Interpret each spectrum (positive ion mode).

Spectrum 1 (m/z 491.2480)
55.0185 10 C3H3O+
67.0550 13 C5H7+
69.0342 16 C4H5O+
69.0706 16 C5H9+
71.0498 28 C4H7O+
79.0546 9 C6H7+
81.0342 11 C5H5O+
81.0705 13 C6H9+
85.0290 21 C4H5O2+
85.0654 13 C5H9O+
91.0545 10 C7H7+
93.0705 12 C7H9+
95.0859 13 C7H11+
97.0287 8 C5H5O2+
97.0650 8 C6H9O+
107.0492 7 C7H7O+
107.0854 8 C8H11+
109.0287 8 C6H5O2+
109.1012 6 C8H13+
111.0808 22 C7H11O+
117.0334 6 C8H5O+
119.0854 7 C9H11+
121.1010 14 C9H13+
123.0443 6 C7H7O2+
125.0962 11 C8H13O+
127.0395 10 C6H7O3+
133.1011 6 C10H13+
145.0282 14 C9H5O2+
147.0439 11 C9H7O2+
163.0389 17 C9H7O3+
167.0700 28 C9H11O3+
173.0597 7 C11H9O2+
177.0545 20 C10H9O3+
181.0496 6 C9H9O4+
189.1633 5 C14H21+
225.1846 100 C14H25O2+
Tentative composition C23H39O11+. CE 27.5.

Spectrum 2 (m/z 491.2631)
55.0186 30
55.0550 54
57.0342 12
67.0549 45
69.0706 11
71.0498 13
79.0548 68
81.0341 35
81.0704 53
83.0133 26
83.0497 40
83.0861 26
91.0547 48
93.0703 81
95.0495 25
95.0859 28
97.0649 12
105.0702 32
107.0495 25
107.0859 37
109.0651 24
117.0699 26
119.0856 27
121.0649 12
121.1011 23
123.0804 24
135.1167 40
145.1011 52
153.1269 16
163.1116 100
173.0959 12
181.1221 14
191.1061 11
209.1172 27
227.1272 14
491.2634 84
Low-mass fragments fit 163.1116 C11H15O+, 145.1011 C11H13+, 135.1167 C10H15+, 123.0804 C8H11O+, 121.1011 C9H13+, 121.0649 C8H9O+, 119.0856 C9H11+, 117.0699 C9H9+, 109.0651 C7H9O+, 107.0859 C8H11+, 107.0495 C7H7O+, 105.0702 C8H9+, 97.0649 C6H9O+, 95.0859 C7H11+, 95.0495 C6H7O+, 93.0703 C7H9+, 91.0547 C7H7+, 83.0497 C5H7O+, 83.0133 C4H3O2+, 81.0704 C6H9+. Commonly read as 91.0547 (benzyl or tropylium), though other structures fit. CE 27.5.

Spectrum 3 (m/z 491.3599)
60.0816 6 C3H10N+
71.0736 3
86.0969 32 C5H12N+
98.9845 4
104.1073 2
124.9998 23 C2H6O4P+
184.0731 100 C5H15NO4P+
Tentative composition C25H52N2O5P+. CE 27.5.

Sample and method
Organism listed for the study: Catalpa ovata
Mass spectrometer: Q Exactive
Project: Reference metabolome of Catalpa ovata, several tissues, redundant spectra removed
